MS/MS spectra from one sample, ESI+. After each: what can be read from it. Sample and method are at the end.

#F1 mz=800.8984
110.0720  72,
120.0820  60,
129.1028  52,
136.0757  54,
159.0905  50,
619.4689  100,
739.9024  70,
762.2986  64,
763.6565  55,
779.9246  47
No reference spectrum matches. Formula: undetermined. The spectrum may be mixed. tR 674 s. Energy setting: 15.

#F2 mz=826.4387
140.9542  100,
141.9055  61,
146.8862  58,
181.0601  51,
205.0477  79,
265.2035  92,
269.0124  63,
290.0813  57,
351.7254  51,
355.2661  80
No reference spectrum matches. Formula: undetermined. The spectrum may be mixed. tR 675 s. Energy setting: 15.

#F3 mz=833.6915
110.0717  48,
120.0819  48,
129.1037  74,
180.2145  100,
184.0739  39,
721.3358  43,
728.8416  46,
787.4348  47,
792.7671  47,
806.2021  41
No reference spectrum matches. Formula: undetermined. The spectrum may be mixed. tR 676 s. Energy setting: 15.

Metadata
Acquired on: Waters SYNAPT G2-S
